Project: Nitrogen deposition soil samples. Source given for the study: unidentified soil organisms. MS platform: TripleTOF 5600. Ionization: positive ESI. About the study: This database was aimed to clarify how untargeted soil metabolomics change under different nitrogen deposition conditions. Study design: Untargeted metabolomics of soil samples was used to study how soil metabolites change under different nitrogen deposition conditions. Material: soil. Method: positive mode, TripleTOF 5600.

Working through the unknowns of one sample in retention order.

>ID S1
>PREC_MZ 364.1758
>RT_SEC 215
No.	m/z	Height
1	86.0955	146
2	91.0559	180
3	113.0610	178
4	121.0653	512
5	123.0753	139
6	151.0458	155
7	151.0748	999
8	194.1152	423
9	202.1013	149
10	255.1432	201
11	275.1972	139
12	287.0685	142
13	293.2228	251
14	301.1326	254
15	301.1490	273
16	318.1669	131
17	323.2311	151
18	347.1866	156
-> Likely formula C19H25NO6 ([M+H]+, ion C19H26NO6+).

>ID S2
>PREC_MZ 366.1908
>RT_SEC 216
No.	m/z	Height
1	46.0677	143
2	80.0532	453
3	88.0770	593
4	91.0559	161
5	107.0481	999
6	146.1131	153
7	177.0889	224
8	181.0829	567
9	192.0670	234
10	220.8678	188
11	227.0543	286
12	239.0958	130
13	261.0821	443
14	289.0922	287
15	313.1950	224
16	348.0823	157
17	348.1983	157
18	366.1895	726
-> Ion formula probably C19H28NO6+.

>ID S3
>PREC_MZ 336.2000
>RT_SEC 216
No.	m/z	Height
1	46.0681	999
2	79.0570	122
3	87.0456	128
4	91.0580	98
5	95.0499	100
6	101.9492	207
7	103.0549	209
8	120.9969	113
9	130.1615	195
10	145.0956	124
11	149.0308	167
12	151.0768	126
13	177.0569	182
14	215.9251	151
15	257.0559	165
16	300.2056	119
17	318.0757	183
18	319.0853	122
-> By mass alone: 103.0549 C8H7+, 95.0499 C6H7O+.

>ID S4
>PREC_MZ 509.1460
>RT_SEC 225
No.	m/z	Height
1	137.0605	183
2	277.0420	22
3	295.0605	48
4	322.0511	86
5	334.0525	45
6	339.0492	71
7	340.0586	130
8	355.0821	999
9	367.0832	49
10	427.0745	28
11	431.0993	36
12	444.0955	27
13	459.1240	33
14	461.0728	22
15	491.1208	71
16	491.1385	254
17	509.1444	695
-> Likely formula C27H24O10 ([M+H]+, ion C27H25O10+).
Annotated peaks: 137.0605 C8H9O2+; 295.0605 C17H11O5+; 339.0492 C18H11O7+ loss of C9H14O3; 340.0586 C18H12O7+•; 355.0821 C19H15O7+ loss of C8H10O3; 367.0832 C20H15O7+ loss of C7H10O3; 509.1444 C27H25O10+ precursor
Ranked candidates for C27H24O10 [M+H]+: COc1cc(C2c3c(cc(OC)c(O)c3OC)-c3oc4cc(O)cc(O)c4c(=O)c3C2CO)ccc1O, p=0.14; other, p=0.86

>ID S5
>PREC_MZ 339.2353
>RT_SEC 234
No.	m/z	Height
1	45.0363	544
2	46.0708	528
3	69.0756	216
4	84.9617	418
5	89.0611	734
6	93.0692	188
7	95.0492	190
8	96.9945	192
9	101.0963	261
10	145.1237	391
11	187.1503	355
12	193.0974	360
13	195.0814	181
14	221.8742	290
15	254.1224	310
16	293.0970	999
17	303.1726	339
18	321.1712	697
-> Not annotated.

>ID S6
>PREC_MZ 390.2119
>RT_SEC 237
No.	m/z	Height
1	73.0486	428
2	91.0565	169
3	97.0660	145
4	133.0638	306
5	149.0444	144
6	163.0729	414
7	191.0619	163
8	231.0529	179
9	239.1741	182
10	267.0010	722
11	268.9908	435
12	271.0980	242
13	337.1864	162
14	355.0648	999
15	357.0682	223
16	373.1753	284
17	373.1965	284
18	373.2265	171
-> Unassigned.

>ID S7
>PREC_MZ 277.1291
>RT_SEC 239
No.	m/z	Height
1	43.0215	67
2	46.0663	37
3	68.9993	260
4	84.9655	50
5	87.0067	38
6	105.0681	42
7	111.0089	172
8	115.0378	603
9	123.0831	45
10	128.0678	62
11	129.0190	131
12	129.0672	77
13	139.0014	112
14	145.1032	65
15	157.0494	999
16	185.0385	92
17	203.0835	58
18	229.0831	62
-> By mass alone: 129.0190 C5H5O4+. Ranked ion formulas (unconfirmed): C13H17N4O3+ (43% of fragment height).

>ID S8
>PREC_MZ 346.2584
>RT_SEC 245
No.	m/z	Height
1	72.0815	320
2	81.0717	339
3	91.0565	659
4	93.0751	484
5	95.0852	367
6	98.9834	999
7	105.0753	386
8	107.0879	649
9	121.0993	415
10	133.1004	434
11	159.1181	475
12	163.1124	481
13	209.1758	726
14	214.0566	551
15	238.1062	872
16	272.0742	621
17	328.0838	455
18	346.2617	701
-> Ion formula probably C18H36NO5+. This spectrum alone may not be enough to confirm it.

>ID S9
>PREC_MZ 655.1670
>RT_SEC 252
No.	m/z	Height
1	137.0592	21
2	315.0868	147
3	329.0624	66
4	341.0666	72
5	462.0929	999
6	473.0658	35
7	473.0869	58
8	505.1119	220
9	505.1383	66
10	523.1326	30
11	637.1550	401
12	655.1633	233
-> Precursor loses H2O to 637.1550. Ranked ion formulas (unconfirmed): C36H28N2NaO9+ (97% of fragment height).

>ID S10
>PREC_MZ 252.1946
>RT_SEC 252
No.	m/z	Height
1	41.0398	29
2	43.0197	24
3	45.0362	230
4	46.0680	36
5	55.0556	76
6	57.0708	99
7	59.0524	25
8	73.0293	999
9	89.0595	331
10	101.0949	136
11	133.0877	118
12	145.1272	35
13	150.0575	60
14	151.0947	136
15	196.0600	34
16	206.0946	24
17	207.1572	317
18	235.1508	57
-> By mass alone: 89.0595 C4H9O2+, 73.0293 C3H5O2+, 57.0708 C4H9+. Often a marker: 89.0595 (polyethylene glycol unit); isomers are possible.

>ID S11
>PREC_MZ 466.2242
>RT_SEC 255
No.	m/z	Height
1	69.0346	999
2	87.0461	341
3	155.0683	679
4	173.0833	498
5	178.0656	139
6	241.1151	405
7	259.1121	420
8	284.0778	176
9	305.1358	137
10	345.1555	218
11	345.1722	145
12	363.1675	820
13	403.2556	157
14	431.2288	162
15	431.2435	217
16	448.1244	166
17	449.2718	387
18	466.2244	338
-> Ion formula probably C20H36NO11+. This scan alone may not settle the call.

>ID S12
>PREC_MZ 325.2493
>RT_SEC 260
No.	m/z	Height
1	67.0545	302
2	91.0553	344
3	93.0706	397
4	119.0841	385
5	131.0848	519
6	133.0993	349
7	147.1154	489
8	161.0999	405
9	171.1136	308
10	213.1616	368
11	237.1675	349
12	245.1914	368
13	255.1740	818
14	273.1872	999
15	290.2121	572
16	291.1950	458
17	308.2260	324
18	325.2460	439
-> Ion formula probably C18H33N2O3+. This scan alone may not settle the call.

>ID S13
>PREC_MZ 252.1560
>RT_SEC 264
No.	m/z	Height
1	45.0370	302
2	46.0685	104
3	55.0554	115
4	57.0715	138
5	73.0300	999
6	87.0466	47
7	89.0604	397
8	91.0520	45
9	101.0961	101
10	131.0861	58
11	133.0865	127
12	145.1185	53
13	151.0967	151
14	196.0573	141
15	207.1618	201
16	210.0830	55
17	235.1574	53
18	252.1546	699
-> By mass alone: 133.0865 C6H13O3+, 89.0604 C4H9O2+. Often a marker: 89.0604 (polyethylene glycol unit); isomers are possible.

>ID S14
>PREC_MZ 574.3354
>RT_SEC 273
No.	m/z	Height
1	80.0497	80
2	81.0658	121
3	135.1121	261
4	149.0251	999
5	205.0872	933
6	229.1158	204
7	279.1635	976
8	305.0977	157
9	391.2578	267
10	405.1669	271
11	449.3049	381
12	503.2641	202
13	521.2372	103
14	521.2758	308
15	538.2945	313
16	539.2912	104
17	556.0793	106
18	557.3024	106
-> By mass alone: 135.1121 C5H15N2O2+, 80.0497 C5H6N+.

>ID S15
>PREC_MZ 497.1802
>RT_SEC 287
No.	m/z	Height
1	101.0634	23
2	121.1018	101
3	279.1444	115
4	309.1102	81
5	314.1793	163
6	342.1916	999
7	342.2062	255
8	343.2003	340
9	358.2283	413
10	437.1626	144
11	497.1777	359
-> Ion formula probably C25H30NaO9+. Another ion of the same compound would help confirm this.

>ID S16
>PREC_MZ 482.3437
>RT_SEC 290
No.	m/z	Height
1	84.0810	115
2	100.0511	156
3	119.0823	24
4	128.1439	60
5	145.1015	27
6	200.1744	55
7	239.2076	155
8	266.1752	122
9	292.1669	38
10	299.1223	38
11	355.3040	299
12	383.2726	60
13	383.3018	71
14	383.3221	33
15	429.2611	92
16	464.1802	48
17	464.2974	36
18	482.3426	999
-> By mass alone: 145.1015 C11H13+, 128.1439 C8H18N+, 84.0810 C5H10N+. Often a marker: 84.0810 (lysine or pipecolate immonium); isomers are possible.

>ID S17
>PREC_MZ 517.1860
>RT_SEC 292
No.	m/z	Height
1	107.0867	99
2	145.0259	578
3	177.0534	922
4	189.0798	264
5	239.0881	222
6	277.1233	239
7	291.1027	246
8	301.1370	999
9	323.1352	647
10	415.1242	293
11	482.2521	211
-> Ion formula probably C30H29O8+. This scan alone may not settle the call.

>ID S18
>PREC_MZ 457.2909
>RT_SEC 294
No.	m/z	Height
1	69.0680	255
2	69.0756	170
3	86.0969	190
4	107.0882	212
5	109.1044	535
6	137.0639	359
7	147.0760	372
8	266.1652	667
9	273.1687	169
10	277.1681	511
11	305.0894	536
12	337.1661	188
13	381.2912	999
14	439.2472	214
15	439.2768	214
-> By mass alone: 147.0760 C5H11N2O3+, 86.0969 C5H12N+. Often a marker: 86.0969 (leucine or isoleucine immonium); isomers are possible.

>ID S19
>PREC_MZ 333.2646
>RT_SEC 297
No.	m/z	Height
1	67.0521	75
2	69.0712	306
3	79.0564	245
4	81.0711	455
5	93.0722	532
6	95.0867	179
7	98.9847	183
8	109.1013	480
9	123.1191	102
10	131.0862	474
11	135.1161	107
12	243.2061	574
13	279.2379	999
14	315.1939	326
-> By mass alone: 131.0862 C10H11+, 109.1013 C8H13+, 95.0867 C7H11+, 81.0711 C6H9+.

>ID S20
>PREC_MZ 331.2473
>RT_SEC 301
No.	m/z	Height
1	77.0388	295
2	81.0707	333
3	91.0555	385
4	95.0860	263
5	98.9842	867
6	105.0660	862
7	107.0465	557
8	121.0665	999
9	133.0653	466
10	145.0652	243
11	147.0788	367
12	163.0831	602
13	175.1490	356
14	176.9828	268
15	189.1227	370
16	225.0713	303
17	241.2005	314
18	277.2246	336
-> By mass alone: 95.0860 C7H11+, 91.0555 C7H7+, 81.0707 C6H9+, 77.0388 C6H5+. Often a marker: 91.0555 (benzyl or tropylium); isomers are possible.

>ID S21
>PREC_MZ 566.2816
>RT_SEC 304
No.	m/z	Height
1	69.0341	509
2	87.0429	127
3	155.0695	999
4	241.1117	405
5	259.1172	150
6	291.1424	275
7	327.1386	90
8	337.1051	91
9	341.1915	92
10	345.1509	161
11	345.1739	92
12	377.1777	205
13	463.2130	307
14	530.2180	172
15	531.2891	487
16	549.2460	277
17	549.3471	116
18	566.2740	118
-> Ion formula C25H44NO13+; adduct and structure open. This scan alone may not settle the call.
Annotated peaks: 69.0341 C4H5O+; 155.0695 C8H11O3+; 241.1117 C15H15NO2+•; 259.1172 C12H19O6+; 291.1424 C13H23O7+; 345.1739 C13H29O10+

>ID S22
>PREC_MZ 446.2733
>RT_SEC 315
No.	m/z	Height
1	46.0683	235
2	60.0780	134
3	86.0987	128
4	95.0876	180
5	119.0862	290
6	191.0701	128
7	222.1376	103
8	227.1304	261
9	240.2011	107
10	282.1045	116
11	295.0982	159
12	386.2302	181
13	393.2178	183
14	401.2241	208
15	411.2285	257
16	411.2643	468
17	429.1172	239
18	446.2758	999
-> By mass alone: 119.0862 C9H11+.

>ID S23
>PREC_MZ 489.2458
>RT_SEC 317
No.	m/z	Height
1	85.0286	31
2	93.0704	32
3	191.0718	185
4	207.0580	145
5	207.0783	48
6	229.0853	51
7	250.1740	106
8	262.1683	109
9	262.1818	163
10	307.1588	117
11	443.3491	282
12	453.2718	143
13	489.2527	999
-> Precursor loses HCl to 453.2718. By mass alone: 93.0704 C7H9+, 85.0286 C4H5O2+.

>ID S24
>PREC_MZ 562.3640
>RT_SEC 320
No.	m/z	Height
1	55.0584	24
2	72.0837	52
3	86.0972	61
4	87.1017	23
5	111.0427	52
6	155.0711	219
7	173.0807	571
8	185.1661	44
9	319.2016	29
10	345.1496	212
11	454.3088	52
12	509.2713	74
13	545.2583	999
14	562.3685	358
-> By mass alone: 155.0711 C8H11O3+, 86.0972 C5H12N+.

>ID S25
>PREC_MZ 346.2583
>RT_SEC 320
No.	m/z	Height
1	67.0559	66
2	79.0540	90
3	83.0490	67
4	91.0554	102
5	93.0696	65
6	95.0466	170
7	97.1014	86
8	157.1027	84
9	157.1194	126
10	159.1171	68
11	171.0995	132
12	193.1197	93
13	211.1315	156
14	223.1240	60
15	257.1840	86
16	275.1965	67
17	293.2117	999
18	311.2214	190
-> Ion formula probably C18H36NO5+.
Annotated peaks: 79.0540 C6H7+; 83.0490 C5H7O+; 91.0554 C7H7+; 93.0696 C7H9+; 97.1014 C7H13+; 159.1171 C12H15+ loss of C6H21NO5; 293.2117 C18H29O3+ loss of 2 H2O + NH3; 311.2214 C18H31O4+ loss of H2O + NH3
Ranked candidates for C18H32O5 [M+NH4]+: CCCCCC1CCCCCC(O)CC(O)C(O)C=CC(=O)O1, p=0.18; other, p=0.82
